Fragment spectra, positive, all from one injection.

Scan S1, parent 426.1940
81.070 6 C6H9+
86.096 9 C5H12N+
93.070 8 C7H9+
95.086 6 C7H11+
107.086 7 C8H11+
120.081 11 C8H10N+
125.097 6 C8H13O+
126.022 16 C2H8NO3S+
133.102 6 C10H13+
149.096 12 C10H13O+
165.091 100 C10H13O2+
166.094 7
177.092 7 C11H13O2+
189.092 9 C12H13O2+
199.113 6 C14H15O+
203.108 16 C13H15O2+
205.123 12 C13H17O2+
257.166 8
283.169 14 C19H23O2+ (loss of C2H9NO4S)
301.180 21 C19H25O3+ (loss of C2H7NO3S)
303.197 7 C19H27O3+ (loss of C2H5NO3S)
426.195 7 C21H32NO6S+ (precursor)
What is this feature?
Ion C21H32NO6S+, likely [M+H]+ of C21H31NO6S; structure open. Observed at 3.3 min.

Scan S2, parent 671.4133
70.066 100 C4H8N+
72.081 16 C4H10N+
86.097 14 C5H12N+
98.060 14 C5H8NO+
120.081 48 C8H10N+
124.076 9 C7H10NO+
126.056 24 C6H8NO2+
148.076 10 C9H10NO+
167.118 6 C9H15N2O+
171.150 10 C9H19N2O+
195.114 7 C10H15N2O2+
199.145 7 C10H19N2O2+
217.134 38 C13H17N2O+
218.137 7
245.129 27 C14H17N2O2+
263.139 7 C14H19N2O3+
279.171 19 C15H23N2O3+
342.182 6 C19H24N3O3+
360.192 8 C19H26N3O4+
376.224 15 C20H30N3O4+
473.277 94 C25H37N4O5+ (loss of C10H18N2O2)
474.280 30
Annotation?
[M+H]+ of C35H54N6O7; a weak lead is CC(C)CC(NC(=O)C(Cc1ccccc1)NC(=O)C1CCCN1C(=O)C1CCCN1C(=O)C(NC(=O)C(N)C(C)C)C(C)C)C(=O)O or something close to it. Likely class: Polypeptides. Observed at 3.1 min.
Ranked candidates for C35H54N6O7 [M+H]+: 59% CC(C)CC(NC(=O)C(Cc1ccccc1)NC(=O)C1CCCN1C(=O)C1CCCN1C(=O)C(NC(=O)C(N)C(C)C)C(C)C)C(=O)O; 4% CCC(C)C(NC(=O)C(Cc1ccccc1)NC(=O)C1CCCN1C(=O)C1CCCN1C(=O)C(NC(=O)C(N)C(C)C)C(C)C)C(=O)O (in silico); 37% something else

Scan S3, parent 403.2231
124.076 6 C7H10NO+
176.108 11 C11H14NO+
180.102 40 C10H14NO2+
181.106 4
200.108 14 C13H14NO+
218.118 17 C13H16NO2+ (loss of C9H15NO3)
236.128 32 C13H18NO3+ (loss of C9H13NO2)
237.132 5
260.128 6 C15H18NO3+ (loss of C7H13NO2)
278.139 100 C15H20NO4+ (loss of C7H11NO)
279.142 18
303.171 11 C17H23N2O3+ (loss of C5H8O2)
What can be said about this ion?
Ion C22H31N2O5+, likely [M+H]+ of C22H30N2O5; structure open. Another ion of the same compound would help confirm this. Observed at 3.4 min.

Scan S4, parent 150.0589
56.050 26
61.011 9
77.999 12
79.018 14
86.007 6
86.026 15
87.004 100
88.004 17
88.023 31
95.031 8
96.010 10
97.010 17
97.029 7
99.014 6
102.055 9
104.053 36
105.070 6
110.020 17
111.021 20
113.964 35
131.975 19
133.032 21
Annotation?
Ion formula C5H12NO2S+; adduct and structure open. Much of the strong signal is not assigned to this ion. Observed at 3.1 min.

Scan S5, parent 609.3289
124.076 11 C7H10NO+
180.102 100 C10H14NO2+
181.106 11
303.171 39 C17H23N2O3+
304.174 8
What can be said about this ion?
Tentative composition C33H45N4O7+. Observed at 3.5 min.

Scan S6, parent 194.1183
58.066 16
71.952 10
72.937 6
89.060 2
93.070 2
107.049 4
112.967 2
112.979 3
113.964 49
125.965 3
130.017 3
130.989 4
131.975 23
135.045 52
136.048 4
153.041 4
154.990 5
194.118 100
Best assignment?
Ion C11H16NO2+, likely [M+H]+ of C11H15NO2; structure open. Observed at 3.4 min.

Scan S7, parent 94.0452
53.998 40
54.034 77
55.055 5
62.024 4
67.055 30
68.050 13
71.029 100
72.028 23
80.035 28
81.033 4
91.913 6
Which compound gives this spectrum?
No formula scored well. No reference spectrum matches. Observed at 3.2 min.

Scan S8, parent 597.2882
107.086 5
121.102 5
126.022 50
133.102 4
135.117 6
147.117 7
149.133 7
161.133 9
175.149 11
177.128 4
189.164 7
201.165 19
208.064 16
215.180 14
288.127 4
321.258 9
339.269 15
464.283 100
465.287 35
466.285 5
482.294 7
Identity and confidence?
Ion formula C26H49N2O9S2+; adduct and structure open. Observed at 3.4 min.

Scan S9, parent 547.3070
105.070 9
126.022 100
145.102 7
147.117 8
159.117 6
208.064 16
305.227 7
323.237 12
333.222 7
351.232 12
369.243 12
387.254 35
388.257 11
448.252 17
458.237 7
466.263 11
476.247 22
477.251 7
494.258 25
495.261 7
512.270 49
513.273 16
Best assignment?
Precursor loses H2O + NH3 to 512.270. Low-mass fragments fit 159.117 C12H15+, 147.117 C11H15+, 145.102 C11H13+, 105.070 C8H9+. No formula scored well. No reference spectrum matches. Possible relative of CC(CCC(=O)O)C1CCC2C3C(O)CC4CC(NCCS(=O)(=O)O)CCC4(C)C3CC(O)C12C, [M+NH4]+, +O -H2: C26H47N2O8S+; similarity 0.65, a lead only. Observed at 3.3 min.

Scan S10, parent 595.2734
85.065 4 C5H9O+
126.022 100 C2H8NO3S+
159.117 6 C12H15+
199.149 5 C15H19+
208.064 9 C7H14NO4S+
209.133 7
213.164 6 C16H21+
227.143 8 C16H19O+
227.180 5 C17H23+
319.242 10
337.253 25
338.257 5
343.166 7
344.171 21
345.177 24
346.178 7
355.264 11 C24H35O2+
462.268 32
463.271 8
480.278 33
481.281 12
Best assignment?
Tentative composition C26H47N2O9S2+. Another ion of the same compound would help confirm this. Observed at 3.4 min.

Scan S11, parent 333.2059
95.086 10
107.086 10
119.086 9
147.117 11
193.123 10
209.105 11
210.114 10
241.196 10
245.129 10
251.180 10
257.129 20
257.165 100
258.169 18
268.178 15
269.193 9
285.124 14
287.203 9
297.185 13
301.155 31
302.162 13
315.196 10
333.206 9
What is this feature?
Ion C20H29O4+, likely [M+H]+ of C20H28O4; structure open. Much of the strong signal is not assigned to this ion. Observed at 3.2 min.

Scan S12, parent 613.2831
126.022 55 C2H8NO3S+
159.117 8 C12H15+
185.133 5 C14H17+
199.149 10 C15H19+
208.064 18 C7H14NO4S+
209.133 21
211.149 5 C16H19+
213.164 11 C16H21+
227.143 19 C16H19O+
227.180 8 C17H23+
241.195 5 C18H25+
319.242 27
320.246 8
337.253 56
338.256 15
462.268 100
463.271 31
480.279 32
481.282 11
498.289 16
499.293 5
516.301 5 C26H46NO7S+ (loss of H3NO3S)
Which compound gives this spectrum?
Ion formula C26H49N2O10S2+; adduct and structure open. Likely class: Steroids and steroid derivatives. Observed at 3.2 min.

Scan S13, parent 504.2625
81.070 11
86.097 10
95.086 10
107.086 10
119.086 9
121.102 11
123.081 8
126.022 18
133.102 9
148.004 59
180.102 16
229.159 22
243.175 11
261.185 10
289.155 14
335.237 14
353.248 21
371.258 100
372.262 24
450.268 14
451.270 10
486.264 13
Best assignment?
Ion formula C24H42NO8S+; adduct and structure open. Observed at 3.5 min.

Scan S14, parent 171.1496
55.055 6 C4H7+ (loss of C5H12N2O)
72.045 62 C3H6NO+ (loss of C6H13N)
83.086 15 C6H11+ (loss of C3H8N2O)
84.045 42 C4H6NO+ (loss of C5H13N)
86.097 68 C5H12N+ (loss of C4H7NO)
88.953 28
89.071 87 C3H9N2O+ (loss of C6H10)
97.008 9
107.951 7
122.020 16
125.961 6
126.092 5 C7H12NO+ (loss of C2H7N)
130.008 9
130.050 41
130.087 9
130.967 17
132.004 7
132.102 18
148.019 9
148.977 35
150.014 36
171.149 100 C9H19N2O+ (precursor)
Annotation?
Ion C9H19N2O+, likely [M+H]+ of C9H18N2O; structure open. Observed at 3.4 min.

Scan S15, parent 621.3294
180.102 6 C10H14NO2+
299.139 11 C17H19N2O3+
333.184 4
343.166 6 C19H23N2O4+
346.192 9 C22H24N3O+
348.207 11 C22H26N3O+
357.145 5 C19H21N2O5+
358.152 6
373.176 100 C20H25N2O5+
374.180 24
406.213 6 C24H28N3O3+
421.236 5
464.218 29 C26H30N3O5+ (loss of C8H15NO2)
465.225 28 C26H31N3O5+•
466.232 14
496.245 7 C27H34N3O6+ (loss of C7H11NO)
497.251 8
589.303 12 C33H41N4O6+ (loss of CH4O)
590.306 6
Identity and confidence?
Tentative composition C34H45N4O7+. Observed at 3.2 min.

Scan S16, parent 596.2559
86.097 11 C5H12N+
107.086 11 C8H11+
126.022 100 C2H8NO3S+
145.102 9 C11H13+
159.117 19 C12H15+
199.149 18 C15H19+
208.064 25 C7H14NO4S+
209.133 34 C16H17+
211.149 10 C16H19+
213.164 16 C16H21+
227.143 31 C16H19O+
227.180 14 C17H23+
241.195 10 C18H25+
319.242 41 C24H31+
320.246 11
337.253 80 C24H33O+
338.257 21
462.268 93
463.271 30
480.279 10
554.247 15 C24H44NO9S2+ (loss of C2H2O)
555.250 16
Identity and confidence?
[M+H]+ of C26H45NO10S2; a weak lead is 3-Sulfocholyltaurine, CC(CCC(=O)NCCS(=O)(=O)O)C1CCC2C3C(O)CC4CC(OS(=O)(=O)O)CCC4(C)C3CC(O)C12C or something close to it. Likely class: Steroids and steroid derivatives. Observed at 3.1 min.
Ranked candidates for C26H45NO10S2 [M+H]+: 40% 3-Sulfocholyltaurine, CC(CCC(=O)NCCS(=O)(=O)O)C1CCC2C3C(O)CC4CC(OS(=O)(=O)O)CCC4(C)C3CC(O)C12C; 13% CC(CCC(=O)NCCS(=O)(=O)O)C1CCC2C3C(OS(=O)(=O)O)CC4CC(O)CCC4(C)C3CC(O)C12C; 6% CC(CCC(=O)NCCS(=O)(=O)O)C1CCC2C3C(OS(=O)(=O)O)C(O)C4CC(O)CCC4(C)C3CCC12C; 41% something else

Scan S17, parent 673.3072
70.065 34 C4H8N+
72.081 12 C4H10N+
86.097 60 C5H12N+
120.081 13 C8H10N+
124.076 100 C7H10NO+
125.079 6
126.092 6 C7H12NO+
148.076 6 C9H10NO+
166.087 21 C9H12NO2+
167.082 6 C8H11N2O2+
180.102 26 C10H14NO2+
192.103 12 C11H14NO2+
206.082 15 C11H12NO3+
209.129 19 C11H17N2O2+
261.123 7 C14H17N2O3+
276.124 6 C15H18NO4+
301.155 12 C17H21N2O3+
305.113 13 C15H17N2O5+
324.109 31
446.165 12
514.220 6
536.237 29 C24H42NO8S2+ (loss of C4H11NO4)
Best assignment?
Tentative composition C28H53N2O12S2+. Another ion of the same compound would help confirm this. Observed at 3.3 min.

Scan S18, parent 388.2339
81.070 7 C6H9+
86.097 8
93.070 6 C7H9+
95.086 6 C7H11+
107.086 28 C8H11+
109.102 6 C8H13+
119.086 6 C9H11+
124.076 7
141.092 11 C8H13O2+
147.117 6 C11H15+
149.097 7 C10H13O+
167.107 100 C10H15O2+
168.110 12
261.185 12 C17H25O2+ (loss of C2H9NO5)
289.180 23 C18H25O3+ (loss of CH9NO4)
291.196 8 C18H27O3+ (loss of CH7NO4)
307.191 62 C18H27O4+ (loss of CH7NO3)
308.194 13
335.186 45 C19H27O5+ (loss of 2 H2O + NH3)
336.189 13
353.196 14 C19H29O6+ (loss of H2O + NH3)
353.248 12
Identity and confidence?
Ion C19H34NO7+, likely [M+NH4]+ of C19H30O7; structure open. Observed at 3.2 min.

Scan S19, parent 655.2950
70.065 6 C4H8N+
72.081 7 C4H10N+
86.097 17 C5H12N+
124.076 9 C7H10NO+
126.022 6 C2H8NO3S+
148.076 6 C9H10NO+
166.087 8 C9H12NO2+
180.102 9 C10H14NO2+
301.155 14 C17H21N2O3+
345.145 100
346.149 19
357.145 6
359.161 6
462.268 7 C26H40NO4S+ (loss of C2H11NO7S)
Identity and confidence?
Tentative composition C28H51N2O11S2+. A better scan would help confirm this. Observed at 3.3 min.

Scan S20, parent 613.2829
126.022 55 C2H8NO3S+
159.117 10 C12H15+
180.102 7 C10H14NO2+
185.133 5 C14H17+
199.149 10 C15H19+
208.064 19 C7H14NO4S+
209.133 21
213.164 10 C16H21+
225.164 5 C17H21+
227.143 19 C16H19O+
227.180 9 C17H23+
241.195 5 C18H25+
319.242 28
320.246 7
337.253 55
338.256 14
462.268 100
463.271 32
480.278 31
481.281 10
498.289 14
499.292 5
What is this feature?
Ion formula C26H49N2O10S2+; adduct and structure open. Likely class: Steroids and steroid derivatives. Observed at 3.5 min.

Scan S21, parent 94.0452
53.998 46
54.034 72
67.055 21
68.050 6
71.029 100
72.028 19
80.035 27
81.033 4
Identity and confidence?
No formula scored well. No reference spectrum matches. Observed at 3.5 min.

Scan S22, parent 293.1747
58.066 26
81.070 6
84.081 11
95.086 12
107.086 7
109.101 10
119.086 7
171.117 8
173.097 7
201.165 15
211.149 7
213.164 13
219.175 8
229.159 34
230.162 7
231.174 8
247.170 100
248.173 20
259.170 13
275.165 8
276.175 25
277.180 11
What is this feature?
Precursor loses CH2O2 to 247.170, CH2O2 + H2O to 229.159. Low-mass fragments fit 171.117 C13H15+, 119.086 C9H11+, 109.101 C8H13+, 107.086 C8H11+, 95.086 C7H11+, 84.081 C5H10N+, 81.070 C6H9+, 58.066 C3H8N+. No formula scored well. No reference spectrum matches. Observed at 3.4 min.

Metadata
Sample origin: Mus musculus
Acquired on: Q-Exactive
Preparation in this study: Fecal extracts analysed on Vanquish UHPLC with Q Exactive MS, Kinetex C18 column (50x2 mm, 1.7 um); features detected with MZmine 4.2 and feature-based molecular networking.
Material: feces
Genotype: Apoe knockout
Data set: ApoEKO IHC mousegut
Accession: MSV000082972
